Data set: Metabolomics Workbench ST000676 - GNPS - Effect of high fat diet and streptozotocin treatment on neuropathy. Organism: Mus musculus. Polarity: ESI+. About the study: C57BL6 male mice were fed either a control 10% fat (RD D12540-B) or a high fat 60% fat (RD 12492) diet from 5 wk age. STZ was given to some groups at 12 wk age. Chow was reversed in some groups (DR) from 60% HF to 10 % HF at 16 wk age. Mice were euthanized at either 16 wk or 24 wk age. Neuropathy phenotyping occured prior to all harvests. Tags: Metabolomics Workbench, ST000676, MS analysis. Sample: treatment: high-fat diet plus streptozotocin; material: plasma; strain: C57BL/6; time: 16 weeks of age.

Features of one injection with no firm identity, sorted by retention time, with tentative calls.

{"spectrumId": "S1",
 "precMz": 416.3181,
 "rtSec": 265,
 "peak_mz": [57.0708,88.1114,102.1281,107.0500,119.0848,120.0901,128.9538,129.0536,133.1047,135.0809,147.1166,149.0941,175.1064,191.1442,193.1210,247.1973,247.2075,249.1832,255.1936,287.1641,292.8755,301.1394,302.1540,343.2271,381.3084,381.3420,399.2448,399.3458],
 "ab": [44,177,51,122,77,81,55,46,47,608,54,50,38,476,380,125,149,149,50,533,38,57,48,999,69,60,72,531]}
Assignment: Fragments with one fitting formula: 147.1166 C11H15+, 135.0809 C9H11O+, 119.0848 C9H11+, 107.0500 C7H7O+, 102.1281 C6H16N+, 88.1114 C5H14N+. Candidate ion formulas, none certain: C26H42NO3+ (score 0.24, explains 58%). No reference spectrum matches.

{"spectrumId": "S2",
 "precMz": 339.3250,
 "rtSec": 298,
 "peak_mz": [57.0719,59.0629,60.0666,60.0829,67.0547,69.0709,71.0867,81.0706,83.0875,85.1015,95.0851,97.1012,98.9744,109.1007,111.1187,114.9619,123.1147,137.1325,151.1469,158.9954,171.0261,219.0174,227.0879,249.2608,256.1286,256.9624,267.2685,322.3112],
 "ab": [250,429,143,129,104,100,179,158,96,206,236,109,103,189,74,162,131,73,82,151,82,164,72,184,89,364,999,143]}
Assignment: Fragments with one fitting formula: 137.1325 C10H17+, 109.1007 C8H13+, 97.1012 C7H13+, 95.0851 C7H11+, 85.1015 C6H13+, 81.0706 C6H9+, 69.0709 C5H9+, 67.0547 C5H7+. Formula: undetermined. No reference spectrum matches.

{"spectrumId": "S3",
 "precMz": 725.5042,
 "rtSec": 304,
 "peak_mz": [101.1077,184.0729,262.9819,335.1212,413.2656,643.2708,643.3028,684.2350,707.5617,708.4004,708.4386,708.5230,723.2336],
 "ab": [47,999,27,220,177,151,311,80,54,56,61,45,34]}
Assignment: A weak lead: PS 30:0, C36H70NO10P, [M+NH4]+. (p = 0.50).
Fragment ions: 101.1077 = C5H13N2+; 184.0729 = C5H15NO4P+; 413.2656 = C19H42O7P+

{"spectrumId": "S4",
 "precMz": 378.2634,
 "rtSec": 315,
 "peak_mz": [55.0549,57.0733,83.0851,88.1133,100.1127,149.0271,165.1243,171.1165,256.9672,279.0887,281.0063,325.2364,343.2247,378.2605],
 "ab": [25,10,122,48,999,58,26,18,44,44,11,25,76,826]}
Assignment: Ion C22H36NO4+, likely [M+H]+ of C22H35NO4; structure open. (p = 0.84).
Fragment ions: 83.0851 = C6H11+; 100.1127 = C6H14N+; 343.2247 = C22H31O3+ loss of H2O + NH3; 378.2605 = C22H36NO4+ (precursor)

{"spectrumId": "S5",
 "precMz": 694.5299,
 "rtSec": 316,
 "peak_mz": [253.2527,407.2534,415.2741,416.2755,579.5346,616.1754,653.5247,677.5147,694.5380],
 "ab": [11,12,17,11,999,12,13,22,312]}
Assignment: Ion formula probably C37H77NO8P+.

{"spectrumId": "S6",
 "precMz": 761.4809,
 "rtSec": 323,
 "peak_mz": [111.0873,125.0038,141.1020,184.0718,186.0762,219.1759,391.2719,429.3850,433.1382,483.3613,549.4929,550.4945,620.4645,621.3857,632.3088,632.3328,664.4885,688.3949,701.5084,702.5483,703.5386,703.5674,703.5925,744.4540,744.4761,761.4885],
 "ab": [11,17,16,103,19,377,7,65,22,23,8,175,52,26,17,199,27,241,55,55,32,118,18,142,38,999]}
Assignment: Neutral losses: NH3 to 744.4540, C2H8NO4P to 620.4645. Formula: undetermined. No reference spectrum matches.

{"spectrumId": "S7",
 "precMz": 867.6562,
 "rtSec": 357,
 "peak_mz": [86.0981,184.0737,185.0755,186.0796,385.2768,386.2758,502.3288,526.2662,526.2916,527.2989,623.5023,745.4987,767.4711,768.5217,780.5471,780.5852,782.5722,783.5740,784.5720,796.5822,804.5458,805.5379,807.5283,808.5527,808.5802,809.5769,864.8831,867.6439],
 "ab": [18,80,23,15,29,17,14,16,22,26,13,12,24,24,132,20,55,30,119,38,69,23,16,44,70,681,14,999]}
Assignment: Ion formula probably C49H92N2O8P+.
Fragment ions: 184.0737 = C5H15NO4P+; 780.5471 = C44H79NO8P+ loss of C5H13N; 782.5722 = C44H81NO8P+ loss of C5H11N; 783.5740 = C47H80N2O5P+ loss of C2H12O3; 796.5822 = C45H83NO8P+ loss of C4H9N; 808.5802 = C46H83NO8P+ loss of C3H9N; 809.5769 = C45H82N2O8P+ loss of C4H10

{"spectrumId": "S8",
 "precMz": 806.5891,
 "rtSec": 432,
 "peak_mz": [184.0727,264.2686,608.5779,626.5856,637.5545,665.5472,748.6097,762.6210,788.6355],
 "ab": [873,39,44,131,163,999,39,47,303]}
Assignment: Ion formula probably C43H85NO10P+. (p = 0.50).
Fragment ions: 184.0727 = C5H15NO4P+; 608.5779 = C42H74NO+; 626.5856 = C42H76NO2+; 637.5545 = C36H78O6P+; 665.5472 = C37H78O7P+

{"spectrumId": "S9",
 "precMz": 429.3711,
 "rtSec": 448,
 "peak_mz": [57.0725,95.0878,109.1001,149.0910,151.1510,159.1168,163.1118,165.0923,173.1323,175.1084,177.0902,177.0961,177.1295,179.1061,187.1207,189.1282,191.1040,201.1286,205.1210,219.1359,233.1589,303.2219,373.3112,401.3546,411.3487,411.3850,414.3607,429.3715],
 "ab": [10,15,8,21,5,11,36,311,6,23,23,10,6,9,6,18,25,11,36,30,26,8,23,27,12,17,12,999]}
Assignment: Ion formula probably C29H49O2+. The call may need more than this one scan.

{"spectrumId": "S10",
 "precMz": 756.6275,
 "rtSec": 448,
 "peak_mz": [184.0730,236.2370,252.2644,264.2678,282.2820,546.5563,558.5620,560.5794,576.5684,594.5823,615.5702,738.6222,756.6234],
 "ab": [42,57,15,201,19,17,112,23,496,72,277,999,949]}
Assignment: Neutral losses: C6H12O6 to 576.5684. Candidate ion formulas, none certain: C51H82NO3+ (score 0.35, explains 89%). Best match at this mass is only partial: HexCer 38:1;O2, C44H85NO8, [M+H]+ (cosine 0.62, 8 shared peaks).

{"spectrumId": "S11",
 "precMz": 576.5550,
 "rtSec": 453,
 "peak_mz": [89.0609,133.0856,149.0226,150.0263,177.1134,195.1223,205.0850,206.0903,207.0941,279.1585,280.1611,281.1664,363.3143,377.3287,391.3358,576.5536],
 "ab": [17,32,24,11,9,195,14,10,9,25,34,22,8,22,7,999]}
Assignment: Ion formula probably C34H74NO5+. (p = 0.58).
Fragment ions: 195.1223 = C8H19O5+; 576.5536 = C34H74NO5+ (precursor)
Possible structures for C34H70O5 [M+NH4]+ (probability): CCCCCCCCCCCCCCCCCCCCCCCCCCOCCOCCOCCOCCO (in silico), p=16%; something else, p=84%

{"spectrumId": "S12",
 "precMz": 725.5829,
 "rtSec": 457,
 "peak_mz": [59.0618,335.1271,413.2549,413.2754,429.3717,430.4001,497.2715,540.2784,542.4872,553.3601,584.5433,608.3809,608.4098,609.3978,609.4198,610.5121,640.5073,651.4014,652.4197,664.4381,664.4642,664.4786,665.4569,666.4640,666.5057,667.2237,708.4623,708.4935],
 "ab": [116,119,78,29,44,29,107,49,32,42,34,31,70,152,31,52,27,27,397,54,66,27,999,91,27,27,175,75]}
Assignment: Ion formula probably C45H77N2O5+. This ion alone may not settle the call.

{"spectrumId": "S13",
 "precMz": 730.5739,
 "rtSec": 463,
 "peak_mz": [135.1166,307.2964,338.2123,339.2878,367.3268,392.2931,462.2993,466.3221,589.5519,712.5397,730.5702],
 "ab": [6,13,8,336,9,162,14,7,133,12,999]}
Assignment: A weak lead: PE O-36:2, C41H80NO7P, [M+H]+. (p = 0.55).
Fragment ions: 339.2878 = C21H39O3+; 462.2993 = C23H45NO6P+; 589.5519 = C39H73O3+; 730.5702 = C41H81NO7P+ (precursor)

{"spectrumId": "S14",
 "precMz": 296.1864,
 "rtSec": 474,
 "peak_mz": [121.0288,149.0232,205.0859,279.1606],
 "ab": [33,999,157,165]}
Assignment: [M+NH4]+ of C16H22O4; probably Dibutyl phthalate, CCCCOC(=O)c1ccccc1C(=O)OCCCC or a near isomer. Likely class: Benzene and substituted derivatives. (p = 0.90).
Fragment ions: 149.0232 = C8H5O3+; 279.1606 = C16H23O4+ loss of NH3
Possible structures for C16H22O4 [M+NH4]+ (probability): Dibutyl phthalate, CCCCOC(=O)c1ccccc1C(=O)OCCCC, p=45%; Diisobutyl phthalate, CC(C)COC(=O)c1ccccc1C(=O)OCC(C)C, p=3%; something else, p=52%

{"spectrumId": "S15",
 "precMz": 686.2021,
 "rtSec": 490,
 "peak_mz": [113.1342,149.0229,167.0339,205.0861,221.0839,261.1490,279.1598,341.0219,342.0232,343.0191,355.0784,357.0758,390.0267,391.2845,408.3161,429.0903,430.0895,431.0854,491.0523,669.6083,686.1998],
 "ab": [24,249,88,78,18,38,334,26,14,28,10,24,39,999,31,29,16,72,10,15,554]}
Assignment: Candidate ion formulas, none certain: C26H41NO18P+ (score 0.08, explains 91%). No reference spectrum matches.

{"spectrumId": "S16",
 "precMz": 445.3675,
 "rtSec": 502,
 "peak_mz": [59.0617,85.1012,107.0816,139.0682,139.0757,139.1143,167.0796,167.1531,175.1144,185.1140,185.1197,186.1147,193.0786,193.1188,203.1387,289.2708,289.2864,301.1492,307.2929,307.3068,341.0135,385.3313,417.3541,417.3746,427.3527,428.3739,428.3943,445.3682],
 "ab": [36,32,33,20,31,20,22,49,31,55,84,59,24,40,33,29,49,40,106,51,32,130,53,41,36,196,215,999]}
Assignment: Ion formula probably C29H49O3+. The call may need more than this one scan.

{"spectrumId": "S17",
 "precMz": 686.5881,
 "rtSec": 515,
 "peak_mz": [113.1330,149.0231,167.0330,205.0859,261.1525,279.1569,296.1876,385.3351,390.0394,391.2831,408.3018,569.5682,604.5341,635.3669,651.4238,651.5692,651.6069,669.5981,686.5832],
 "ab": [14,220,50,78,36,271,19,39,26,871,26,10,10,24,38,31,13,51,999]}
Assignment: Ion formula probably C42H81KNO3+. This ion alone may not settle the call. (p = 0.52)

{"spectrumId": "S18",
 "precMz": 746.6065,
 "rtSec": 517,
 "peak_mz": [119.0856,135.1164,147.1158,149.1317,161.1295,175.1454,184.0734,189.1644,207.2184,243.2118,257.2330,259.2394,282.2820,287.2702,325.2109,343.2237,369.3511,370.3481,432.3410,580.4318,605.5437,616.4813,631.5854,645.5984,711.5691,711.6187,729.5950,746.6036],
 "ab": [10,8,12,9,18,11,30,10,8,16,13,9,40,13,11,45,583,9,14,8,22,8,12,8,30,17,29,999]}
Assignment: Likely the lipid CE 22:6;O2 (C49H76O4, [M+NH4]+). (p = 0.79).
Fragment ions: 369.3511 = C27H45+; 711.5691 = C49H75O3+ loss of H2O + NH3; 746.6036 = C49H80NO4+ (precursor)

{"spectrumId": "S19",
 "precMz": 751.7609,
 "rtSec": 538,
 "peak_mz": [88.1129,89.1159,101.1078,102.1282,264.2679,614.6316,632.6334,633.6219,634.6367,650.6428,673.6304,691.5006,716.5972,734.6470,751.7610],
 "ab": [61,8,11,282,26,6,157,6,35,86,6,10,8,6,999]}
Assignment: Fragments with one fitting formula: 102.1282 C6H16N+, 88.1129 C5H14N+. Candidate ion formulas, none certain: C48H99N2O3+ (score 0.21, explains 61%). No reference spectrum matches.
